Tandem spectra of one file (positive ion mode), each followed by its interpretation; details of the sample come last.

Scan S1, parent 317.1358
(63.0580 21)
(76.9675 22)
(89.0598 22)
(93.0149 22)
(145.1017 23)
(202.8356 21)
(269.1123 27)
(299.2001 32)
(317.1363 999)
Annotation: Composition C16H22NaO5+; not identified further. A better scan would help confirm this. Elutes at 184 s.

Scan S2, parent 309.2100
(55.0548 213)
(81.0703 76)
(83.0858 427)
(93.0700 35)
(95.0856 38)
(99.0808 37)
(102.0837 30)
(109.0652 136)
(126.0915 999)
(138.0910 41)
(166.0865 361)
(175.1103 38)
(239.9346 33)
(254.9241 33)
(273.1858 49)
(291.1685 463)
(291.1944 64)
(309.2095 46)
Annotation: Low-mass fragments fit 109.0652 C7H9O+, 83.0858 C6H11+, 81.0703 C6H9+, 55.0548 C4H7+. Elutes at 184 s.

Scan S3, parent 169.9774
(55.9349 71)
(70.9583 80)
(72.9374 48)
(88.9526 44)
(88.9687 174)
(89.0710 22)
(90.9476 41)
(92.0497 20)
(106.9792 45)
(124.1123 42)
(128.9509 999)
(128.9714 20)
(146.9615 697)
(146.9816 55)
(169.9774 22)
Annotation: Reads as inorganic or metal-containing ion. Elutes at 185 s.

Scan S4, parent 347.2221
(95.0859 141) C7H11+
(102.0552 164)
(118.1079 69)
(121.0648 85) C8H9O+
(122.8436 71)
(123.0805 89) C8H11O+
(133.1015 126) C10H13+
(143.0859 129) C11H11+
(157.1013 88) C12H13+
(169.1012 84) C13H13+
(204.0634 685)
(283.2044 101)
(308.7780 69)
(311.2008 348) C21H27O2+
(329.2130 306) C21H29O3+
(347.2223 999) C21H31O4+ precursor
Annotation: Composition C21H31O4+; not identified further. Class: Steroids and steroid derivatives. Elutes at 185 s.
Possible structures for C21H30O4 [M+H]+ (probability): Corticosterone, CC12CCC(=O)C=C1CCC1C2C(O)CC2(C)C(C(=O)CO)CCC12, p=0.28; CC12CCC(=O)CC1=CCC1C2C(O)CC2(C)C(C(=O)CO)CCC12, p=0.09; CC(=O)C1CCC2C3CC(O)C4=CC(=O)CCC4(C)C3(O)CCC12C, p=0.07; CC12CCC(O)=CC1=CCC1C2C(O)CC2(C)C(C(=O)CO)CCC12, p=0.04; none of these, p=0.52

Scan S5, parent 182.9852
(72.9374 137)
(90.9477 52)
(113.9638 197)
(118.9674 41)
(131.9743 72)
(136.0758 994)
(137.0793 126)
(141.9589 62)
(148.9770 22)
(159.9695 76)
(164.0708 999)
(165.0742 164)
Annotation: Likely iron adduct ion: FeC5H7N2O2+. A better scan would help confirm this. Elutes at 187 s.

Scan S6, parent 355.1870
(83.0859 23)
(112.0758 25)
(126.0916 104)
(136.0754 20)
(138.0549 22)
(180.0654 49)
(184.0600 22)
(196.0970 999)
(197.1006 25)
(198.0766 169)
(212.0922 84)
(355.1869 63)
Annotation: Formula candidates: C17H27N2O6+ 0.58. Top candidate: [M+H]+ of C17H26N2O6. Under C17H27N2O6+: main product ions: 212.0922 C10H14NO4+, 198.0766 C9H12NO4+, 196.0970 C10H14NO3+, 180.0654 C9H10NO3+, 126.0916 C7H12NO+. Elutes at 187 s.

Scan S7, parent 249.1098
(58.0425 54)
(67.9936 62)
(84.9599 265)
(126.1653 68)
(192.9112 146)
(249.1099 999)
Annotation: Composition C12H18NaO4+; not identified further. Another ion of the same compound would help confirm this. Elutes at 187 s.

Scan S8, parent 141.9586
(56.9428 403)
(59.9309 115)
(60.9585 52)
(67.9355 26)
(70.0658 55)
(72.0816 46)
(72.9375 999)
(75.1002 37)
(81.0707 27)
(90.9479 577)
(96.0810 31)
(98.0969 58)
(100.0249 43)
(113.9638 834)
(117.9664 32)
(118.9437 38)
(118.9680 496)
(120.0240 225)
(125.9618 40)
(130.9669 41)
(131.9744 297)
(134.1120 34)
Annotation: Reads as inorganic or metal-containing ion. Elutes at 188 s.

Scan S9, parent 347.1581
(95.0854 17) C7H11+
(131.0857 14) C10H11+
(133.1011 14) C10H13+
(145.1008 18) C11H13+
(148.0734 83) C7H11NNaO+
(159.1167 19) C12H15+
(192.7732 10)
(204.0632 334) C9H11NNaO3+
(267.2944 9)
(311.1991 11)
(329.2112 13)
(347.1578 999) C16H24N2NaO5+ precursor
Annotation: Tentative composition C16H24N2NaO5+. A better scan would help confirm this. Elutes at 188 s.

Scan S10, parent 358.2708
(86.0966 999) C5H12N+
(89.8934 27)
(92.0207 25)
(94.8743 31)
(126.0916 39)
(199.1806 342) C11H23N2O+
(227.1756 150) C12H23N2O2+
(245.1854 116) C12H25N2O3+
(255.2579 28)
(302.3296 30)
(319.7551 29)
(340.1793 38)
(345.7513 26)
Annotation: C18H36N3O4+; most likely C18H35N3O4 as [M+H]+. No structure assigned. Elutes at 188 s.
Possible structures for C18H35N3O4 [M+H]+ (probability): Leu-leu-leu, CC(C)CC(N)C(=O)NC(CC(C)C)C(=O)NC(CC(C)C)C(=O)O, p=0.15; Ile-Ile-Ile, CCC(C)C(N)C(=O)NC(C(=O)NC(C(=O)O)C(C)CC)C(C)CC, p=0.04; none of these, p=0.81

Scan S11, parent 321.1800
(55.0547 75) C4H7+
(83.0857 190) C6H11+
(108.0808 51) C7H10N+
(126.0915 321) C7H12NO+
(136.0762 30)
(150.0915 27)
(178.0863 205) C10H12NO2+
(180.1024 22)
(196.0969 999) C10H14NO3+
(197.0998 46)
(234.1127 28)
(261.1604 29)
(303.1706 50) C17H23N2O3+
(321.1812 571) C17H25N2O4+ precursor
Annotation: Tentative composition C17H25N2O4+. Elutes at 188 s.

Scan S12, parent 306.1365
(79.0543 56) C6H7+
(81.0700 71) C6H9+
(87.0268 97) C4H7S+
(93.0702 55) C7H9+
(95.0854 317) C7H11+
(124.0759 130) C7H10NO+
(138.0912 223) C8H12NO+
(146.0270 325) C5H8NO2S+
(158.0268 73) C6H8NO2S+
(164.0707 144) C9H10NO2+
(166.0866 483) C9H12NO2+
(172.0426 148) C7H10NO2S+
(180.1019 886) C10H14NO2+
(181.1067 89)
(201.0947 756) C10H17O2S+
(220.0612 77)
(228.1048 461) C11H18NO2S+
(242.1212 282) C12H20NO2S+
(272.1268 79)
(288.1271 542) C13H22NO4S+
(289.1542 81)
(306.1357 999) C13H24NO5S+ precursor
Annotation: C13H24NO5S+; most likely C13H23NO5S as [M+H]+. No structure assigned. A better scan would help confirm this. Elutes at 188 s.

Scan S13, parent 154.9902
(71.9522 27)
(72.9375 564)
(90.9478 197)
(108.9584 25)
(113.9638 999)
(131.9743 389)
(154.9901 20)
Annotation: Reads as inorganic or metal-containing ion. Elutes at 189 s.

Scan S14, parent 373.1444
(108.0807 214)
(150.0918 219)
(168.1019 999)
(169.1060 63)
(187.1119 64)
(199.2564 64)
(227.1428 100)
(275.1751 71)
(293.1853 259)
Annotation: Low-mass fragments fit 150.0918 C9H12NO+, 108.0807 C7H10N+. Elutes at 190 s.

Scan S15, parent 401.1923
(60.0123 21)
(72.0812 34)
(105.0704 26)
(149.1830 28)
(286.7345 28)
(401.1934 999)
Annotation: Tentative composition C21H30NaO6+. A better scan would help confirm this. Elutes at 190 s.

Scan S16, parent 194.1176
(55.0547 15)
(58.0657 160) C3H8N+
(71.9522 100)
(97.1012 12)
(98.0601 14)
(107.0490 32) C7H7O+
(111.9684 117)
(112.9784 42)
(124.1120 17)
(129.9790 59)
(130.9892 46)
(133.1011 30) C10H13+
(135.0441 532) C8H7O2+
(137.1071 13)
(138.1280 42) C9H16N+
(147.1161 12)
(148.0758 34) C9H10NO+
(152.1072 16)
(166.1225 48) C10H16NO+
(194.1177 999) C11H16NO2+ precursor
Annotation: C11H16NO2+; most likely C11H16NO2 as [M]+. No structure assigned. Elutes at 190 s.
Possible structures for C11H16NO2 [M]+ (probability): (4-carboxyphenyl)methyl-trimethylazanium, C[N+](C)(C)Cc1ccc(C(=O)O)cc1, p=0.48; (3-carboxyphenyl)methyl-trimethylazanium, C[N+](C)(C)Cc1cccc(C(=O)O)c1, p=0.03; none of these, p=0.49

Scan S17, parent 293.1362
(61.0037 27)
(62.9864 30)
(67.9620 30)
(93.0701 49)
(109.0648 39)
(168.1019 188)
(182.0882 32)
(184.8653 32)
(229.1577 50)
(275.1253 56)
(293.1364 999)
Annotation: Neutral losses: H2O to 275.1253. Low-mass fragments fit 93.0701 C7H9+. Elutes at 193 s.

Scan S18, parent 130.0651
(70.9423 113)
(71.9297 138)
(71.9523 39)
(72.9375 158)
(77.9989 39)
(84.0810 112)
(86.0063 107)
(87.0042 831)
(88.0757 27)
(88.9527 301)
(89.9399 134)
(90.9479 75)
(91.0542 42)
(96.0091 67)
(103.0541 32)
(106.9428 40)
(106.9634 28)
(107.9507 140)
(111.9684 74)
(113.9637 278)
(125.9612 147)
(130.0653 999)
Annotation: Tentative composition C9H8N+. This spectrum alone may not be enough to confirm it. Much of the strong signal is not assigned to this ion. Elutes at 194 s.

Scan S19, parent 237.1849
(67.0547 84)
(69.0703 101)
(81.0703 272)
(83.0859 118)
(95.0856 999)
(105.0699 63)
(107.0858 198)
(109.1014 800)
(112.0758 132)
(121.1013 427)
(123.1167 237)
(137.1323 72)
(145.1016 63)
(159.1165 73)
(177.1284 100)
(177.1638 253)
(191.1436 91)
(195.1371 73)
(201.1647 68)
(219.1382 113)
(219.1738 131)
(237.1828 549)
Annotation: Neutral losses: H2O to 219.1738, C2H4O2 to 177.1638. Low-mass fragments fit 137.1323 C10H17+, 123.1167 C9H15+, 121.1013 C9H13+, 109.1014 C8H13+, 107.0858 C8H11+, 105.0699 C8H9+, 95.0856 C7H11+, 83.0859 C6H11+, 81.0703 C6H9+, 69.0703 C5H9+, 67.0547 C5H7+. Elutes at 194 s.

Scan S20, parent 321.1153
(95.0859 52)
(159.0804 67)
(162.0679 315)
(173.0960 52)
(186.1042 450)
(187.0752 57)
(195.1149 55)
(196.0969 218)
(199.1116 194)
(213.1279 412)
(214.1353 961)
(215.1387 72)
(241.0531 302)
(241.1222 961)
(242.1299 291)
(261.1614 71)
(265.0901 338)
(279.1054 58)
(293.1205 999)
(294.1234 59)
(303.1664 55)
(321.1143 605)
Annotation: Neutral losses: CO to 293.1205. Formula candidates: C17H21O4S+ 0.85. Top candidate: [M+H]+ of C17H20O4S. Under C17H21O4S+: main product ions: 293.1205 C16H21O3S+, 279.1054 C15H19O3S+, 265.0901 C14H17O3S+, 241.1222 C16H17O2+, 241.0531 C11H13O4S+, 213.1279 C15H17O+, 199.1116 C14H15O+, 187.0752 C12H11O2+, 173.0960 C12H13O+, 159.0804 C11H11O+, 95.0859 C7H11+. Elutes at 195 s.

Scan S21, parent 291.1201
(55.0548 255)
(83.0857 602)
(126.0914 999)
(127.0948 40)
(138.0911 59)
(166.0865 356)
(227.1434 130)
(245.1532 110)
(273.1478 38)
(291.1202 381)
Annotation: Composition C14H20NaO5+; not identified further. A better scan would help confirm this. Much of the strong signal is not assigned to this ion. Elutes at 195 s.

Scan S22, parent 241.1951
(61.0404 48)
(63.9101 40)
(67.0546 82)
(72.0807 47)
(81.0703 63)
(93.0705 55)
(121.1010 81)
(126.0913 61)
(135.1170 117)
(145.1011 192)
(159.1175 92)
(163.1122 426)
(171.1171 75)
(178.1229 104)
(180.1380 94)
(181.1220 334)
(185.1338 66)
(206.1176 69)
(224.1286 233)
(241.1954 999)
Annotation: Tentative composition C18H25+. This spectrum alone may not be enough to confirm it. Elutes at 196 s.

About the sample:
Source: Rattus norvegicus
Acquired on: Q Exactive
Preparation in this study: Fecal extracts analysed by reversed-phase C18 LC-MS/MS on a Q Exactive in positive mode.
Material: feces
Setting: chronic disruption of rhythms
Treatment: control diet
Study: ONR Primary - Rat - fecal
